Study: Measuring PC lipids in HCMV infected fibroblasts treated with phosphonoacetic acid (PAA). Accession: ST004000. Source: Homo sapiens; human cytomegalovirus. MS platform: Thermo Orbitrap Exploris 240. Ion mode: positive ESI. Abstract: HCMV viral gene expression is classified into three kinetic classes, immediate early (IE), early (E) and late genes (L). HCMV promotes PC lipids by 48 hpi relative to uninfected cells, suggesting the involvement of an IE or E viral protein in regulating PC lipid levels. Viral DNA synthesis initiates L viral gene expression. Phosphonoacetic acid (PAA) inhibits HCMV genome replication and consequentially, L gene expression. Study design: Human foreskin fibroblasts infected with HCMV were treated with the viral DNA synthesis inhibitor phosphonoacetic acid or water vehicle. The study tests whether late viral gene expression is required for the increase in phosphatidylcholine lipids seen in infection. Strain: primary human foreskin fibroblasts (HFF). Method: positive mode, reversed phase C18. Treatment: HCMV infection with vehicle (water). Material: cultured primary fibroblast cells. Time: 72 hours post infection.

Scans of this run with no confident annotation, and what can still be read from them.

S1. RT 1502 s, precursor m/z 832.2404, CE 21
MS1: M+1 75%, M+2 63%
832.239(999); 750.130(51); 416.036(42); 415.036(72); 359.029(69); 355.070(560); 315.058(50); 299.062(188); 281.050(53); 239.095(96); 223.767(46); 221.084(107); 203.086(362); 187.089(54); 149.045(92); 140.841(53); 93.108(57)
Likely siloxane background ion.

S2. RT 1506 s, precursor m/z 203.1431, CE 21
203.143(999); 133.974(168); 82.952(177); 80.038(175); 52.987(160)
Tentative composition C14H19O+. This scan alone may not settle the call. The spectrum may be mixed.

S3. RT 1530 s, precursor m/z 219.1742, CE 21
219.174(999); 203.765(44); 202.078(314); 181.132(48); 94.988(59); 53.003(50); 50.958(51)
Tentative composition C15H23O+. This scan alone may not settle the call.

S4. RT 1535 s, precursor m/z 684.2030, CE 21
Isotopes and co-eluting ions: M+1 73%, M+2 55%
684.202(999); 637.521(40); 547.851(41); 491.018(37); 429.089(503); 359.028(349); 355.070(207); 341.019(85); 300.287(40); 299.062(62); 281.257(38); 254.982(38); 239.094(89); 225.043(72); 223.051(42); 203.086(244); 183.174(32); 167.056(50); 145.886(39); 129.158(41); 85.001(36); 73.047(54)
Likely siloxane background ion.

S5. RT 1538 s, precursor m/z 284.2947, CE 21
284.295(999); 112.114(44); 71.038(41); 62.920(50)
Tentative composition C18H38NO+.

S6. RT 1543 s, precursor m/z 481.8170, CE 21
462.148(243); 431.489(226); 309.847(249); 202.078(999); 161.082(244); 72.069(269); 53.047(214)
Likely inorganic or metal-containing ion. This scan alone may not settle the call.

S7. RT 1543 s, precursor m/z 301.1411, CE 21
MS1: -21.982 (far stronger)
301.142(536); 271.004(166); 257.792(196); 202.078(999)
Tentative composition C16H22NaO4+. This ion alone may not settle the call. Much of the strong signal is not assigned to this ion.

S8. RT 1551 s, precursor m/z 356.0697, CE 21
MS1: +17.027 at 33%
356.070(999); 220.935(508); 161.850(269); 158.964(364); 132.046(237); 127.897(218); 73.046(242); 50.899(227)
Likely inorganic or metal-containing ion.

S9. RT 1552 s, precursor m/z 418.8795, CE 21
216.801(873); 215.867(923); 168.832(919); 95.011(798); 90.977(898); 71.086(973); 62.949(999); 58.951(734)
Likely inorganic or metal-containing ion. The spectrum may be mixed.

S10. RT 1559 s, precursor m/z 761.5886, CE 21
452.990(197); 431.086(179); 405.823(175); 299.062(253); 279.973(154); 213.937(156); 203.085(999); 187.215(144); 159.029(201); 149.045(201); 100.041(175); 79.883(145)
Tentative composition C42H83NO8P+. The selected precursor is its M+1 isotope peak.

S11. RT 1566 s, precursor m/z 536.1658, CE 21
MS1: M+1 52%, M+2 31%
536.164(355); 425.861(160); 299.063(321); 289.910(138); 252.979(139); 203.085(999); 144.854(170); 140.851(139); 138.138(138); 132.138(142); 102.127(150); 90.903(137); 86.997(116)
Likely siloxane background ion. This scan alone may not settle the call.

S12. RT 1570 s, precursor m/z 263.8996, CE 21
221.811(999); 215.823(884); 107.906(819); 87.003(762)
Likely inorganic or metal-containing ion.

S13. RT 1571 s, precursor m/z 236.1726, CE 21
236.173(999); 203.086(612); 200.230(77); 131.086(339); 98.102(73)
Tentative composition C15H23O2+. The selected precursor is its M+1 isotope peak.

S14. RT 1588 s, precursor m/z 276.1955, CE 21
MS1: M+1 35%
276.196(999) "C17H26NO2+ precursor"; 245.020(80); 234.186(430) "C15H24NO+"; 225.116(76); 220.133(192) "C13H18NO2+"; 192.205(79); 177.127(98) "C12H17O+"; 169.081(80); 121.835(76); 108.110(83); 71.944(72); 54.015(80)
Tentative composition C17H26NO2+.

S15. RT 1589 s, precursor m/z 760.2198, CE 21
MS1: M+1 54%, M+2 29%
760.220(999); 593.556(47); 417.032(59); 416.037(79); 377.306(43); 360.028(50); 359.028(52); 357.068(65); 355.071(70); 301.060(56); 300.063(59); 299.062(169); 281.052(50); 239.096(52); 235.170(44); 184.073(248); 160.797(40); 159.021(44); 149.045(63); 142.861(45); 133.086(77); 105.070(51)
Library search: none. No confident formula.

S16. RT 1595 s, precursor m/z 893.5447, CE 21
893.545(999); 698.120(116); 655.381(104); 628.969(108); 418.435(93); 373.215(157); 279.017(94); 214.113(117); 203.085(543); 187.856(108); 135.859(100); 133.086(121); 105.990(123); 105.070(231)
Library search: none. No confident formula.
